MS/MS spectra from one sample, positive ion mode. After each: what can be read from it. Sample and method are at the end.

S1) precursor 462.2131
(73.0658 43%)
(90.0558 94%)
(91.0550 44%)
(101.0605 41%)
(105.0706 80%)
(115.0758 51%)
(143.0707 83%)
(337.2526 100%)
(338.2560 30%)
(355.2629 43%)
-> Ranked ion formulas (unconfirmed): C25H33KN3O3+ 0.62. Top candidate: [M+K]+ of C25H33N3O3. Under C25H33KN3O3+: assigned ions: 115.0758 C6H11O2+, 105.0706 C8H9+, 101.0605 C5H9O2+, 91.0550 C7H7+, 90.0558 C3H8NO2+, 73.0658 C4H9O+. RT 11.4 min.

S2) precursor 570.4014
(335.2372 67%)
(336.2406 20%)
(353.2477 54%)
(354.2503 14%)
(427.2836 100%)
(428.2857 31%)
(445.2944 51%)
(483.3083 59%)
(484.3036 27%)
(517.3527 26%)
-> Unknown. RT 11.4 min.

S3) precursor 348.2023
(73.0658 12%) [C4H9O+]
(83.0864 6%) [C6H11+]
(97.1019 7%) [C7H13+]
(101.0604 15%) [C5H9O2+]
(115.0758 35%) [C6H11O2+]
(134.0968 6%)
(143.0706 100%)
(144.0740 9%)
(171.1017 40%) [C9H15O3+]
(208.1336 8%)
-> Ion C16H30NO7+, likely [M+NH4]+ of C16H26O7; structure open. RT 11.4 min.

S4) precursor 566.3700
(86.0607 24%)
(335.2370 65%)
(337.2527 43%)
(353.2476 85%)
(355.2630 100%) [C24H35O2+]
(371.2579 72%) [C24H35O3+]
(425.3047 25%) [C28H41O3+]
(427.3212 22%) [C28H43O3+]
(443.3169 76%) [C28H43O4+]
(444.3194 28%)
-> Ion formula probably C31H52NO8+. RT 11.4 min.

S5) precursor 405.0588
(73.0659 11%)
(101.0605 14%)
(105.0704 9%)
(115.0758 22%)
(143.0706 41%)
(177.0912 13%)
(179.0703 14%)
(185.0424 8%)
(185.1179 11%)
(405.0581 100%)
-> Small ions: 105.0704 C8H9+, 101.0605 C5H9O2+, 73.0659 C4H9O+. Ranked ion formulas (unconfirmed): C14H17N2O10S+ 0.28. RT 11.4 min.

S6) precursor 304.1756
(73.0658 66%) [C4H9O+]
(89.0606 68%) [C4H9O2+]
(101.0605 66%) [C5H9O2+]
(105.0706 100%) [C8H9+]
(115.0758 79%) [C6H11O2+]
(128.0836 53%)
(129.0553 27%) [C6H9O3+]
(143.0707 56%)
(143.1071 28%) [C8H15O2+]
(171.1020 34%) [C9H15O3+]
-> Ion C14H26NO6+, likely [M+NH4]+ of C14H22O6; structure open. RT 11.4 min.

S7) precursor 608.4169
(101.0605 39%) [C5H9O2+]
(227.1433 21%) [C16H19O+]
(317.2266 26%) [C24H29+]
(335.2371 100%)
(336.2403 39%)
(337.2520 25%)
(410.2690 27%) [C23H38O6+•]
(464.3164 53%) [C27H44O6+•]
(482.3267 78%) [C27H46O7+•]
(483.3301 28%)
-> Ion formula probably C34H58NO8+. This ion alone may not settle the call. RT 11.5 min.

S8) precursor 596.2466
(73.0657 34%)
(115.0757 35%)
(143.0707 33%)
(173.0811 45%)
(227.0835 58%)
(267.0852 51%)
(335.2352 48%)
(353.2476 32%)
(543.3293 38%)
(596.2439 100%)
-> Small ions: 73.0657 C4H9O+. Ranked ion formulas (unconfirmed): C30H39NNaO10+ 0.10. RT 11.6 min.

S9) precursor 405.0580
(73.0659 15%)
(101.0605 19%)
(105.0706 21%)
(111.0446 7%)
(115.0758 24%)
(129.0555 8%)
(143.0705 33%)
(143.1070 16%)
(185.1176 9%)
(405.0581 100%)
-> Small ions: 129.0555 C6H9O3+, 105.0706 C8H9+, 101.0605 C5H9O2+, 73.0659 C4H9O+. RT 11.6 min.

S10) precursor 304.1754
(69.0709 17%) [C5H9+]
(73.0658 23%) [C4H9O+]
(101.0240 20%) [C4H5O3+]
(101.0605 30%) [C5H9O2+]
(105.0706 100%) [C8H9+]
(115.0757 38%) [C6H11O2+]
(129.0551 34%) [C6H9O3+]
(143.0706 23%)
(171.1019 23%) [C9H15O3+]
(247.1691 20%)
-> Ion C14H26NO6+, likely [M+NH4]+ of C14H22O6; structure open. RT 11.6 min.

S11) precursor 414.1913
(95.0863 36%) [C7H11+]
(101.0605 37%) [C5H9O2+]
(105.0705 100%) [C8H9+]
(115.0759 59%) [C6H11O2+]
(143.0706 71%)
(159.1166 30%) [C12H15+]
(173.0960 32%) [C12H13O+]
(213.1277 34%) [C15H17O+]
(239.1064 40%) [C16H15O2+]
(355.2638 54%)
-> Ion C23H28NO6+, likely [M+H]+ of C23H27NO6; structure open. RT 11.6 min.

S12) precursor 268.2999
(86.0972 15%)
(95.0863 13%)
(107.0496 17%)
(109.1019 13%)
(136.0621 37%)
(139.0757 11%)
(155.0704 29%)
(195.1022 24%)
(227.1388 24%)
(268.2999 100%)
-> Ion C18H38N+, likely [M+H]+ of C18H37N; structure open. RT 11.7 min.

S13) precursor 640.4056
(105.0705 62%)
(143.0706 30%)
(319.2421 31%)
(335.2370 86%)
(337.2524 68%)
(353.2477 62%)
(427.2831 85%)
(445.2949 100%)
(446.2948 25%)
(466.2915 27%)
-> Small ions: 105.0705 C8H9+. RT 11.7 min.

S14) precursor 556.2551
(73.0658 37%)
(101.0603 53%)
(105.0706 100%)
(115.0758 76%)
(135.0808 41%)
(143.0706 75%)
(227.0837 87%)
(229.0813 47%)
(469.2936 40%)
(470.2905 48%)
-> Small ions: 105.0706 C8H9+, 73.0658 C4H9O+. RT 11.7 min.

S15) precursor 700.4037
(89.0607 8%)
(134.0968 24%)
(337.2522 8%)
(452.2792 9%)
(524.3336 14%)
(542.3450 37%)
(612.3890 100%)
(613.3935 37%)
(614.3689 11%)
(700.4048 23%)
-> Small ions: 134.0968 C9H12N+, 89.0607 C4H9O2+. Ranked ion formulas (unconfirmed): C32H63NO13P+ 0.14. RT 11.7 min.

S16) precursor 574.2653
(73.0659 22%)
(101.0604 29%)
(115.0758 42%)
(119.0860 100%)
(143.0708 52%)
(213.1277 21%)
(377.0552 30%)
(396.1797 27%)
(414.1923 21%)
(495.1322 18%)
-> Small ions: 119.0860 C9H11+, 101.0604 C5H9O2+, 73.0659 C4H9O+. RT 11.7 min.

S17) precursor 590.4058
(115.0758 35%) [C6H11O2+]
(119.0860 62%) [C9H11+]
(143.0706 43%)
(335.2372 96%)
(410.2683 33%) [C23H38O6+•]
(464.3162 61%) [C27H44O6+•]
(482.3266 100%) [C27H46O7+•]
(483.3284 38%)
(572.3946 44%) [C34H54NO6+ (loss of H2O)]
(590.4063 33%) [precursor]
-> Ion formula probably C34H56NO7+. RT 11.7 min.

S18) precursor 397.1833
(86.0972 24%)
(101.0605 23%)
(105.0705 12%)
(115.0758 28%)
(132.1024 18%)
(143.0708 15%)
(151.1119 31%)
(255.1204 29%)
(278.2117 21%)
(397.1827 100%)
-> Small ions: 105.0705 C8H9+, 101.0605 C5H9O2+, 86.0972 C5H12N+. RT 11.7 min.

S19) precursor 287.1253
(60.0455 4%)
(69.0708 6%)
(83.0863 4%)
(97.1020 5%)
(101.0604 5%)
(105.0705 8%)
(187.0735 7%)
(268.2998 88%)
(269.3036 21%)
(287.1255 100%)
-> Ion formula probably C15H20NaO4+. Much of the strong signal is not assigned to this ion. RT 11.7 min.

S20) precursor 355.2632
(81.0708 18%) [C6H9+]
(95.0863 19%) [C7H11+]
(101.0605 18%) [C5H9O2+]
(105.0705 75%) [C8H9+]
(107.0861 19%) [C8H11+]
(115.0758 28%) [C6H11O2+]
(143.0705 45%)
(147.1170 21%) [C11H15+]
(161.1324 20%) [C12H17+]
(355.2630 100%) [precursor]
-> Ion C24H35O2+, likely [M+H-2H2O]+ of C24H38O4; structure open. RT 11.7 min.

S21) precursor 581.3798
(76.0403 12%) [C2H6NO2+]
(89.0606 17%)
(158.0812 12%) [C7H12NO3+]
(209.1335 12%) [C16H17+]
(227.1426 16%) [C16H19O+]
(319.2425 29%) [C24H31+]
(337.2528 68%)
(338.2561 21%)
(412.2846 100%) [C23H40O6+•]
(413.2881 30%)
-> Ion formula probably C31H53N2O8+. This ion alone may not settle the call. RT 11.7 min.

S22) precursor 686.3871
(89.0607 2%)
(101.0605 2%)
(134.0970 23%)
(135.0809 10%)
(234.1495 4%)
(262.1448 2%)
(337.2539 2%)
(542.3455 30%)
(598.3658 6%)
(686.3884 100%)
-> Small ions: 134.0970 C9H12N+, 101.0605 C5H9O2+, 89.0607 C4H9O2+. RT 11.7 min.

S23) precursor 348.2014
(55.0553 2%)
(73.0658 9%) [C4H9O+]
(101.0605 7%) [C5H9O2+]
(105.0705 2%)
(115.0758 15%) [C6H11O2+]
(125.0600 2%)
(143.0707 100%)
(144.0739 8%)
(171.1017 34%) [C9H15O3+]
(172.1053 3%)
-> Ion C16H30NO7+, likely [M+NH4]+ of C16H26O7; structure open. RT 11.8 min.

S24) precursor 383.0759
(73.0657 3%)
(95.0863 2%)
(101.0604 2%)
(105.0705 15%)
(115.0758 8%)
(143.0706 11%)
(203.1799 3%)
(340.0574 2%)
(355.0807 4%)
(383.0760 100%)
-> Ranked ion formulas (unconfirmed): C20H15O8+ 0.83. Under C20H15O8+: fragment formulas: 355.0807 C19H15O7+, 105.0705 C8H9+. RT 11.8 min.

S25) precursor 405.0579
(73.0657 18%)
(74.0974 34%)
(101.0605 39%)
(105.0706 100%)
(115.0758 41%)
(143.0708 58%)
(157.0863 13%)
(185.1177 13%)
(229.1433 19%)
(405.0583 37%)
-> Small ions: 105.0706 C8H9+, 101.0605 C5H9O2+, 74.0974 C4H12N+, 73.0657 C4H9O+. Ranked ion formulas (unconfirmed): C9H19N4O10P2+ 0.11. RT 11.8 min.

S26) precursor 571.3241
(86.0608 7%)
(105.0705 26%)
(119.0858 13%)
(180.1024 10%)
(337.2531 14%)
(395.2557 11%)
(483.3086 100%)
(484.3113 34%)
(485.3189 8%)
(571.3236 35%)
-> Small ions: 119.0858 C9H11+, 105.0705 C8H9+, 86.0608 C4H8NO+. RT 11.8 min.

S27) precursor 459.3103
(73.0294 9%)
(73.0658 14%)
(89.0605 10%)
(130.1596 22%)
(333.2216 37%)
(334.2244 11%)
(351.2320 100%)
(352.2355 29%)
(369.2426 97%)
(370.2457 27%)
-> Ion formula probably C28H43O5+. Much of the strong signal is not assigned to this ion. RT 11.8 min.

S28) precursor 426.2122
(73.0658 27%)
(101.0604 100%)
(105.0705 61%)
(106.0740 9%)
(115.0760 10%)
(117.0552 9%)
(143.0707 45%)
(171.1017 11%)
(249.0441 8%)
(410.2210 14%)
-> Ranked ion formulas (unconfirmed): C21H32NO8+ 0.62. Under C21H32NO8+: assigned ions: 171.1017 C9H15O3+, 117.0552 C5H9O3+, 115.0760 C6H11O2+, 105.0705 C8H9+, 101.0604 C5H9O2+, 73.0658 C4H9O+. RT 11.8 min.

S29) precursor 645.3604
(101.0604 6%) [C5H9O2+]
(115.0756 7%) [C6H11O2+]
(211.1116 5%) [C15H15O+]
(213.1280 6%) [C15H17O+]
(485.2861 4%)
(542.3442 11%)
(543.3473 6%)
(557.3477 22%)
(558.3525 9%)
(645.3605 100%) [precursor]
-> Ion formula probably C34H54NaO10+. RT 11.8 min.

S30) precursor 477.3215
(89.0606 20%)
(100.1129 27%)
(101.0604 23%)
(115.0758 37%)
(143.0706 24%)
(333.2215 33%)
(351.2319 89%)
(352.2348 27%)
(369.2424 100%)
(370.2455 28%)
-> Ion C28H45O6+, likely [M+H]+ of C28H44O6; structure open. Much of the strong signal is not assigned to this ion. RT 11.8 min.

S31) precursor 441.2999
(100.1128 40%)
(101.0605 36%) [C5H9O2+]
(105.0706 70%) [C8H9+]
(115.0758 44%) [C6H11O2+]
(143.0706 35%)
(209.1329 100%) [C16H17+]
(333.2214 91%)
(351.2323 86%) [C24H31O2+ (loss of C4H10O2)]
(353.2472 62%) [C24H33O2+ (loss of C4H8O2)]
(355.2633 77%) [C24H35O2+ (loss of C4H6O2)]
-> Ion formula probably C28H41O4+. RT 11.8 min.

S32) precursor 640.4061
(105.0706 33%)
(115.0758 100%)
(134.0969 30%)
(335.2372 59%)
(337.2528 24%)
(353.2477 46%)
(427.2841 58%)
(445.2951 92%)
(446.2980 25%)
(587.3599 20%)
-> Small ions: 134.0969 C9H12N+, 105.0706 C8H9+. RT 11.8 min.

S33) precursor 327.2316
(86.0608 35%)
(95.0863 14%) [C7H11+]
(98.9849 24%)
(105.0705 17%) [C8H9+]
(107.0498 100%) [C7H7O+]
(108.0530 8%)
(109.1017 15%) [C8H13+]
(165.0912 9%) [C10H13O2+]
(173.0964 9%) [C12H13O+]
(287.1257 9%)
-> Ion C22H31O2+, likely [M+H]+ of C22H30O2; structure open. RT 11.8 min.

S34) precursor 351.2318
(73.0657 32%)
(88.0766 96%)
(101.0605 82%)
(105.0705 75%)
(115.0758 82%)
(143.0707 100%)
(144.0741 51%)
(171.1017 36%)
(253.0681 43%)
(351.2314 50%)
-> Small ions: 105.0705 C8H9+, 101.0605 C5H9O2+, 88.0766 C4H10NO+, 73.0657 C4H9O+. RT 11.8 min.

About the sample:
Organism: Fusarium fujikuroi
Mass spectrometer: Q Exactive
Material: culture extract
Medium: high-nitrogen ICI medium (60 mM NH4NO3)
Treatment: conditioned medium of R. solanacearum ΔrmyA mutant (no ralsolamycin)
Dataset: Fusarium
MassIVE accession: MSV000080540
